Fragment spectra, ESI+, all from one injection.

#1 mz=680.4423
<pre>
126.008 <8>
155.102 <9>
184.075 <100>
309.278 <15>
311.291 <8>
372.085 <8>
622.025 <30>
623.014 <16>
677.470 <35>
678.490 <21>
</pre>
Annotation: A weak lead: PS 28:0, C34H66NO10P, [M+H]+. This scan alone may not settle the call. Retention time: 10.3 min.
Peaks:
- m/z 184.075 C12H10NO+
- m/z 309.278 C20H37O2+
- m/z 311.291 C20H39O2+

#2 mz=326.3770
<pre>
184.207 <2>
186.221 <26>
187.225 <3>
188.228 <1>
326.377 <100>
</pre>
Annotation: [M]+ of C22H48N; a weak lead is Didecyl-dimethylammonium, CCCCCCCCCC[N+](C)(C)CCCCCCCCCC or something close to it. Likely class: Organonitrogen compounds. Retention time: 10.1 min.
Peaks:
- m/z 184.207 C12H26N+
- m/z 186.221 C12H28N+
- m/z 326.377 C22H48N+ (precursor)
Ranked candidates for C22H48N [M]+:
- Didecyl-dimethylammonium, CCCCCCCCCC[N+](C)(C)CCCCCCCCCC (58%)
- not listed (42%)

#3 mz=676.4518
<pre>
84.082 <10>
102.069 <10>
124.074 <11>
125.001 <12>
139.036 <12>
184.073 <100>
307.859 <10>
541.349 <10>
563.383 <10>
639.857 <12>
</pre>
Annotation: Best ion formula, uncertain: C35H67NO9P+. Likely class: Glycerophospholipids. Retention time: 10.1 min.
Peaks:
- m/z 84.082 C5H10N+
- m/z 125.001 C2H6O4P+
- m/z 184.073 C5H15NO4P+
- m/z 541.349 C26H54O9P+
- m/z 563.383 C33H56O5P+

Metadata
Species: Homo sapiens
MS platform: maXis
Sample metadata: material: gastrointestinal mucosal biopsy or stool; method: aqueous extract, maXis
Data set: Human dataset
Repository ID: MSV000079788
